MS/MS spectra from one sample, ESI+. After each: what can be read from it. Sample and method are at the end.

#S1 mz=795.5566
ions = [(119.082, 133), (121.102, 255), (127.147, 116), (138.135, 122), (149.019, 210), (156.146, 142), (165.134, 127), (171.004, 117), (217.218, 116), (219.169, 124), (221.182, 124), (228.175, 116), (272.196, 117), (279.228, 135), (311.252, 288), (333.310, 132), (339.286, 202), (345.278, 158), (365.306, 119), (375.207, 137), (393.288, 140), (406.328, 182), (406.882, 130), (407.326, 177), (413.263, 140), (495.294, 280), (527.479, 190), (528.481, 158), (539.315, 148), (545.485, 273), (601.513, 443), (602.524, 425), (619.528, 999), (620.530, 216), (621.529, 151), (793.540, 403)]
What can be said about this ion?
Neutral losses: C6H8O6 to 619.528. By mass alone: 127.147 C9H19+. No formula scored well. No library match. Eluted at 9.4 min.

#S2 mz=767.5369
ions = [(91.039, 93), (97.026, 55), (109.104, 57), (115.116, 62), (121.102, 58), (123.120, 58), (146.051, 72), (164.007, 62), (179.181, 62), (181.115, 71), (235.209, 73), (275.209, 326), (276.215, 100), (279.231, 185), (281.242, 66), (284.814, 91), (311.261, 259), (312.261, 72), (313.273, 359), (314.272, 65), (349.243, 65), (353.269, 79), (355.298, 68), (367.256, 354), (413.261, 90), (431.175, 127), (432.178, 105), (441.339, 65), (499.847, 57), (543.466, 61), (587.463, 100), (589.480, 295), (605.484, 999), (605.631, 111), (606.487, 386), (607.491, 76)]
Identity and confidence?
Neutral losses: C6H10O5 to 605.484. By mass alone: 121.102 C9H13+, 91.039 C3H7O3+. No formula scored well. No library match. Eluted at 9.5 min.

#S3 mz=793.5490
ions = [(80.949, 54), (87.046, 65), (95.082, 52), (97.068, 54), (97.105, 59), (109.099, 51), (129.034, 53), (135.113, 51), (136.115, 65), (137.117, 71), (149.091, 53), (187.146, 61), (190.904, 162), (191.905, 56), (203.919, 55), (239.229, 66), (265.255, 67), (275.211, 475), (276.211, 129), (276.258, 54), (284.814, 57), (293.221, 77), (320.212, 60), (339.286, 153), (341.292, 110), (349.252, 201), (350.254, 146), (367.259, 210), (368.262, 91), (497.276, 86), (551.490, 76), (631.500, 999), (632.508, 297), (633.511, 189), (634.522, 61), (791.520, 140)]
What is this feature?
Neutral losses: C6H10O5 to 631.500. By mass alone: 87.046 C4H7O2+. No formula scored well. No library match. Eluted at 9.6 min.

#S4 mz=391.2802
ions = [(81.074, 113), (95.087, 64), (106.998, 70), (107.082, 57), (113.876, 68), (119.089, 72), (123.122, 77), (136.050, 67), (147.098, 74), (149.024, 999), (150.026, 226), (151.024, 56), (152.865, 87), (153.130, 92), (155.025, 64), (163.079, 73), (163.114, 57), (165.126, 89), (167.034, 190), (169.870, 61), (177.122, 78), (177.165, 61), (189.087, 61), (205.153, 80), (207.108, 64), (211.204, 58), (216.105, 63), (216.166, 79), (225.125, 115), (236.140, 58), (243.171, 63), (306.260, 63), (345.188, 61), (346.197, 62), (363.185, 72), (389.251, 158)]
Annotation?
The ion is C24H39O4+. This scan alone may not settle the call. Eluted at 9.6 min.
Fragment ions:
95.087 C7H11+
149.024 C8H5O3+
165.126 C11H17O+
167.034 C8H7O4+
177.165 C13H21+
211.204 C14H27O+

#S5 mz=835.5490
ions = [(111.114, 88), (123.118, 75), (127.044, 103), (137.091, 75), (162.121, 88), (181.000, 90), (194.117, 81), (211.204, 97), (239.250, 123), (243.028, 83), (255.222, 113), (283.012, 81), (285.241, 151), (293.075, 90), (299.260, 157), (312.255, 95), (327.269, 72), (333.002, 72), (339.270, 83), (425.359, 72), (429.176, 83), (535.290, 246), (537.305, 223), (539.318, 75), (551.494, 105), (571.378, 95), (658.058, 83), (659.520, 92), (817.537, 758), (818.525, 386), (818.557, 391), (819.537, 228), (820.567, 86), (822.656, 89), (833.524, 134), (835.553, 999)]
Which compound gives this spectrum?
Neutral losses: NH3 to 818.525, H2O to 817.537, C6H8O6 to 659.520. By mass alone: 123.118 C9H15+. No formula scored well. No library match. Eluted at 9.8 min.

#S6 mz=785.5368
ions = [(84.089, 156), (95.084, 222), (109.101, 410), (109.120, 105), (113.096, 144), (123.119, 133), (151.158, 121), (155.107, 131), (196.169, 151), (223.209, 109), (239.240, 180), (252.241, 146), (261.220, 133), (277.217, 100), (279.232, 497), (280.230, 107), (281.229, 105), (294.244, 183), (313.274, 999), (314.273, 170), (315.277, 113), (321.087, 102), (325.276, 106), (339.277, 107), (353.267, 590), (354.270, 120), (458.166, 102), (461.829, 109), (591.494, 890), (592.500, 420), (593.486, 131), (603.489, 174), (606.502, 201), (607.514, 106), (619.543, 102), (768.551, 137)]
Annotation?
Best ion formula, uncertain: C41H79NaO10P+. Eluted at 9.8 min.
Fragment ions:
109.101 C8H13+
113.096 C7H13O+
155.107 C9H15O2+
239.240 C16H31O+
281.229 C21H29+
313.274 C19H37O3+
325.276 C20H37O3+
619.543 C36H76O5P+

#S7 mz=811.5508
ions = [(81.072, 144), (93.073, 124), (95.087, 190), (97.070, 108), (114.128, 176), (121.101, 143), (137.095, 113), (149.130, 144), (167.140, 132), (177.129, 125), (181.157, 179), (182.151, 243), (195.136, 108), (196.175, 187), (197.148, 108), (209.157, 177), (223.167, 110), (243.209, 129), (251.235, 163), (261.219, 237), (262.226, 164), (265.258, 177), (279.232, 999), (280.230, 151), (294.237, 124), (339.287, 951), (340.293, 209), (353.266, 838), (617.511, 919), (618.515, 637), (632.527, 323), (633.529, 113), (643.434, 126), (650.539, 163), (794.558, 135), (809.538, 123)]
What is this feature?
By mass alone: 114.128 C7H16N+, 95.087 C7H11+. No formula scored well. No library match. Eluted at 9.9 min.

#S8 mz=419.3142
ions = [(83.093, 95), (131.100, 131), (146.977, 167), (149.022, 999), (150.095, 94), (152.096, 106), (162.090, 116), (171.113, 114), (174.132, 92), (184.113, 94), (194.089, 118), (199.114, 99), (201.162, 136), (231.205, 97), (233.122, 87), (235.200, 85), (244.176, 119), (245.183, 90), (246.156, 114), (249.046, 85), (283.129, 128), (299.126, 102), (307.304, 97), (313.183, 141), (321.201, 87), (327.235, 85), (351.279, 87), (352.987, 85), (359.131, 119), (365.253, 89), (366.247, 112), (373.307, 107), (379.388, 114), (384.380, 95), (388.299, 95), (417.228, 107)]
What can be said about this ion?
Best ion formula, uncertain: C26H43O4+. Some main peaks are unassigned, so the spectrum may be mixed. Eluted at 9.9 min.

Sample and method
Source given for the study: environmental samples
Instrument: maXis
Study design: Bacteria isolated from several cave sites were profiled by untargeted LC-MS/MS metabolomics. Samples were run on multi-well plates together with blank and wash runs.
Preparation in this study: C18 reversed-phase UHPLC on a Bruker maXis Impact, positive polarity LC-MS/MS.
Material: bacterial isolate
Setting: cave
Title: Cave Bacteria Metabolic Profiling
Tags: Cave Bacteria
MassIVE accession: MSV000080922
